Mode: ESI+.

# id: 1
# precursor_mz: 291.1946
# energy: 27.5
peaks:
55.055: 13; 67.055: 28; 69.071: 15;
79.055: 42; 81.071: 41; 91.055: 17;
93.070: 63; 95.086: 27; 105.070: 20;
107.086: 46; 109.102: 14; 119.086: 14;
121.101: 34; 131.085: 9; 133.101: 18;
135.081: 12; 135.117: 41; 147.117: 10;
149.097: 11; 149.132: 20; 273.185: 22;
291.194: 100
Losses from the precursor: H2O to 273.185. Small ions: 149.132 C11H17+, 149.097 C10H13O+, 147.117 C11H15+, 135.117 C10H15+, 135.081 C9H11O+, 133.101 C10H13+, 131.085 C10H11+, 121.101 C9H13+, 119.086 C9H11+, 109.102 C8H13+, 107.086 C8H11+, 105.070 C8H9+, 95.086 C7H11+, 93.070 C7H9+, 91.055 C7H7+. Formula: undetermined. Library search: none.

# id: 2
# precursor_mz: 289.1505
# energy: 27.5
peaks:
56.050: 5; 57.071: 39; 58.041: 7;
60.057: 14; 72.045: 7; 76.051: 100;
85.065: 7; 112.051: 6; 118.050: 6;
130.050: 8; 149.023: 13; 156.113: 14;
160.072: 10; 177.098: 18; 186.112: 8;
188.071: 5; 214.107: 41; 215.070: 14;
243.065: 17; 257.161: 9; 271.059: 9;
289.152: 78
Small ions: 156.113 C7H14N3O+, 130.050 C5H8NO3+, 118.050 C4H8NO3+, 112.051 C4H6N3O+, 85.065 C5H9O+. Formula: undetermined. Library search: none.

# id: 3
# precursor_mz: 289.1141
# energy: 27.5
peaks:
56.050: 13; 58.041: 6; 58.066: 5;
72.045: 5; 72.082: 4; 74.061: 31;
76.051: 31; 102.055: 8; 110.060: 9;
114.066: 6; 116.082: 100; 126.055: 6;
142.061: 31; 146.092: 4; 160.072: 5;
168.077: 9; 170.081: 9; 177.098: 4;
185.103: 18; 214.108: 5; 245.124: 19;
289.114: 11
Ion formula probably C10H17N4O6+.
Peak formulas, by exact mass: 56.050: C3H6N+; 58.066: C3H8N+; 72.045: C3H6NO+; 74.061: C3H8NO+; 102.055: C4H8NO2+; 110.060: C6H8NO+; 114.066: C4H8N3O+; 116.082: C4H10N3O+; 126.055: C6H8NO2+; 142.061: C5H8N3O2+; 160.072: C5H10N3O3+; 168.077: C7H10N3O2+; 170.081: C8H12NO3+; 177.098: C5H13N4O3+; 185.103: C7H13N4O2+; 245.124: C9H17N4O4+; 289.114: C10H17N4O6+ precursor

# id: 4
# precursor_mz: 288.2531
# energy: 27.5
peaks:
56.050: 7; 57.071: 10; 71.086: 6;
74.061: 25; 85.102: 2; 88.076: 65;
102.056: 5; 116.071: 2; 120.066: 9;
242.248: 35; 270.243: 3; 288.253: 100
C16H34NO3+; most likely C16H33NO3 as [M+H]+. No structure assigned. Likely class: Carboxylic acids and derivatives.
Peak formulas, by exact mass: 56.050: C3H6N+; 57.071: C4H9+; 71.086: C5H11+; 74.061: C3H8NO+; 88.076: C4H10NO+; 102.056: C4H8NO2+; 120.066: C4H10NO3+; 242.248: C15H32NO+; 270.243: C16H32NO2+; 288.253: C16H34NO3+ precursor
Ranked candidates for C16H33NO3 [M+H]+: 2-[dodecyl(2-hydroxyethyl)amino]acetic acid, CCCCCCCCCCCCN(CCO)CC(=O)O: 0.25; something else: 0.75

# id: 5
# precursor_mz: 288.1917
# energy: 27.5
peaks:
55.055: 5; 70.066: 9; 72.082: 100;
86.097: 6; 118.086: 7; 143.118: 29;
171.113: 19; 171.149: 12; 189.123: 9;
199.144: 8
Tentatively Val-Ala-Val, CC(NC(=O)C(N)C(C)C)C(=O)NC(C(=O)O)C(C)C or a related isomer (C13H25N3O4, [M+H]+).
Peak formulas, by exact mass: 55.055: C4H7+; 70.066: C4H8N+; 72.082: C4H10N+; 86.097: C5H12N+; 118.086: C5H12NO2+; 143.118: C7H15N2O+; 171.113: C8H15N2O2+; 171.149: C9H19N2O+; 189.123: C8H17N2O3+; 199.144: C10H19N2O2+
Ranked candidates for C13H25N3O4 [M+H]+: Val-Ala-Val, CC(NC(=O)C(N)C(C)C)C(=O)NC(C(=O)O)C(C)C: 0.52; something else: 0.48

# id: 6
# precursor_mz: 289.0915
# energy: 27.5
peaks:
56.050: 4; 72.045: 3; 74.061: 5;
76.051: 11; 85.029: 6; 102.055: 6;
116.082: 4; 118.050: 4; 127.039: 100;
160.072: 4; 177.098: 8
Losses from the precursor: C6H10O5 to 127.039. Small ions: 127.039 C6H7O3+, 102.055 C4H8NO2+, 85.029 C4H5O2+. Formula: undetermined. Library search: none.

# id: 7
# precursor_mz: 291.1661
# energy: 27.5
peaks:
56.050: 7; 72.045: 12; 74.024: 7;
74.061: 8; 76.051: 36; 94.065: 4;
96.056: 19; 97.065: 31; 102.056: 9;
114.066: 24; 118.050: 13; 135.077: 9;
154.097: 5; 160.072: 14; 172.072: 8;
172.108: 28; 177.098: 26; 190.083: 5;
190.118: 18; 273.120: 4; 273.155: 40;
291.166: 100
Ion formula probably C11H23N4O5+.
Peak formulas, by exact mass: 56.050: C3H6N+; 72.045: C3H6NO+; 74.024: C2H4NO2+; 74.061: C3H8NO+; 94.065: C6H8N+; 96.056: C4H6N3+; 97.065: C6H9O+; 102.056: C4H8NO2+; 114.066: C4H8N3O+; 118.050: C4H8NO3+; 135.077: C4H11N2O3+; 154.097: C7H12N3O+; 160.072: C5H10N3O3+; 172.072: C6H10N3O3+; 172.108: C7H14N3O2+; 177.098: C5H13N4O3+; 190.083: C6H12N3O4+; 190.118: C7H16N3O3+; 273.155: C11H21N4O4+; 291.166: C11H23N4O5+ precursor

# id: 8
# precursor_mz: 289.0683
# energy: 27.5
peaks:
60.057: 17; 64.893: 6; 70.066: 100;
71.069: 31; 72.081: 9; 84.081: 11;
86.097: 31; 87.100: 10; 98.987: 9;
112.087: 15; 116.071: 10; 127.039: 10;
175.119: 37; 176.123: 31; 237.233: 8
Small ions: 116.071 C5H10NO2+, 112.087 C5H10N3+, 84.081 C5H10N+, 72.081 C4H10N+. Formula: undetermined. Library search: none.

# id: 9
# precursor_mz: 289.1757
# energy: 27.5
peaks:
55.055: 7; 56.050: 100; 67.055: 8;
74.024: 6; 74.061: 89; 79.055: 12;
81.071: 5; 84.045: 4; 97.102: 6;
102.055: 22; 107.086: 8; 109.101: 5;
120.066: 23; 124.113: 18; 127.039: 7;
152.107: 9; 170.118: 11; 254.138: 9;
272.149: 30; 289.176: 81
C13H25N2O5+; most likely C13H24N2O5 as [M+H]+. No structure assigned.
Peak formulas, by exact mass: 55.055: C4H7+; 56.050: C3H6N+; 67.055: C5H7+; 74.024: C2H4NO2+; 74.061: C3H8NO+; 79.055: C6H7+; 81.071: C6H9+; 84.045: C4H6NO+; 97.102: C7H13+; 102.055: C4H8NO2+; 107.086: C8H11+; 109.101: C8H13+; 120.066: C4H10NO3+; 124.113: C8H14N+; 127.039: C6H7O3+; 152.107: C9H14NO+; 170.118: C9H16NO2+; 272.149: C13H22NO5+; 289.176: C13H25N2O5+ precursor

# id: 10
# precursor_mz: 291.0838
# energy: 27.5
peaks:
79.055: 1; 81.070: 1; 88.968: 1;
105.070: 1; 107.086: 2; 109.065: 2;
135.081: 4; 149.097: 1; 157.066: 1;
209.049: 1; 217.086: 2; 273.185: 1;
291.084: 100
Small ions: 149.097 C10H13O+, 135.081 C9H11O+, 109.065 C7H9O+, 107.086 C8H11+, 105.070 C8H9+, 81.070 C6H9+. Candidate ion formulas, none certain: C13H16NaO6+, score 0.23. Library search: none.

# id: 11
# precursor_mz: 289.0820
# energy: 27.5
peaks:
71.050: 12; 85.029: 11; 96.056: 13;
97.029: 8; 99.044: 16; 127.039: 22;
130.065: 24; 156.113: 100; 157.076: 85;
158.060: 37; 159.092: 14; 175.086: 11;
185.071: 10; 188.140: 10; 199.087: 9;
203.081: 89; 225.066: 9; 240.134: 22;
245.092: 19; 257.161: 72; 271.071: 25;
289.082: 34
Losses from the precursor: H2O to 271.071, CO2 to 245.092, C3H2O3 to 203.081. Small ions: 159.092 C10H11N2+, 157.076 C10H9N2+, 156.113 C7H14N3O+, 130.065 C9H8N+, 127.039 C6H7O3+, 99.044 C5H7O2+, 97.029 C5H5O2+, 96.056 C4H6N3+, 85.029 C4H5O2+. Formula: undetermined. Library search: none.

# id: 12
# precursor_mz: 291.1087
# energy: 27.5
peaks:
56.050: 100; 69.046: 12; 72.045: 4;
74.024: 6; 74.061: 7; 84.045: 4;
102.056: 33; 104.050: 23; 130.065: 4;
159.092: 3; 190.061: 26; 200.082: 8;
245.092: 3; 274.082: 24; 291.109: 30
Ion formula probably C13H15N4O4+.
Peak formulas, by exact mass: 56.050: C3H6N+; 69.046: C3H5N2+; 72.045: C3H6NO+; 74.024: C2H4NO2+; 74.061: C3H8NO+; 102.056: C4H8NO2+; 104.050: C7H6N+; 190.061: C9H8N3O2+; 200.082: C11H10N3O+; 274.082: C13H12N3O4+; 291.109: C13H15N4O4+ precursor

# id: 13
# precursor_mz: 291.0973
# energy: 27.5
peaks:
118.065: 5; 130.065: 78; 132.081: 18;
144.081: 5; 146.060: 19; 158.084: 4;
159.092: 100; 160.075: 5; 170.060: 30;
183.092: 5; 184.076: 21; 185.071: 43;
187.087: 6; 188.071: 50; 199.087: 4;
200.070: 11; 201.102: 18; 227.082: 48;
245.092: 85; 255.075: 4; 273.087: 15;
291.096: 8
[M+H]+ of C14H14N2O5; best candidate, uncertain: Malonyltryptophan, O=C(O)CC(=O)NC(Cc1c[nH]c2ccccc12)C(=O)O.
Peak formulas, by exact mass: 118.065: C8H8N+; 130.065: C9H8N+; 132.081: C9H10N+; 144.081: C10H10N+; 146.060: C9H8NO+; 159.092: C10H11N2+; 160.075: C10H10NO+; 170.060: C11H8NO+; 183.092: C12H11N2+; 184.076: C12H10NO+; 185.071: C11H9N2O+; 187.087: C11H11N2O+; 188.071: C11H10NO2+; 200.070: C12H10NO2+; 201.102: C12H13N2O+; 227.082: C13H11N2O2+; 245.092: C13H13N2O3+; 273.087: C14H13N2O4+; 291.096: C14H15N2O5+ precursor
Ranked candidates for C14H14N2O5 [M+H]+: Malonyltryptophan, O=C(O)CC(=O)NC(Cc1c[nH]c2ccccc12)C(=O)O: 0.68; something else: 0.32

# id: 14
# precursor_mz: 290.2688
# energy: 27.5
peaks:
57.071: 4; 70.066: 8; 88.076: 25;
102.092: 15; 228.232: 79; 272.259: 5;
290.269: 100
Tentatively 2-[decyl-[2-(2-hydroxyethoxy)ethyl]amino]ethanol, CCCCCCCCCCN(CCO)CCOCCO or a related isomer (C16H35NO3, [M+H]+).
Peak formulas, by exact mass: 57.071: C4H9+; 70.066: C4H8N+; 88.076: C4H10NO+; 102.092: C5H12NO+; 228.232: C14H30NO+; 272.259: C16H34NO2+; 290.269: C16H36NO3+ precursor
Ranked candidates for C16H35NO3 [M+H]+: 2-[decyl-[2-(2-hydroxyethoxy)ethyl]amino]ethanol, CCCCCCCCCCN(CCO)CCOCCO: 0.69; something else: 0.31

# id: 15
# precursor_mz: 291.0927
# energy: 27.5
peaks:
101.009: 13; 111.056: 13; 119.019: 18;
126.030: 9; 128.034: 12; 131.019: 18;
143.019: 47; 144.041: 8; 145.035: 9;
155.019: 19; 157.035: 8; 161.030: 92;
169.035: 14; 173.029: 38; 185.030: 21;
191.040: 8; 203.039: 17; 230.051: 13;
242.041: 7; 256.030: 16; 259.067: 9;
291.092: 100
Small ions: 128.034 C5H6NO3+, 111.056 C5H7N2O+. Formula: undetermined. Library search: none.

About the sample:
Source given for the study: Astragalus membranaceus
MS platform: Q Exactive
Dataset: Reference metabolome of Astragalus membranaceus, several tissues, redundant spectra removed
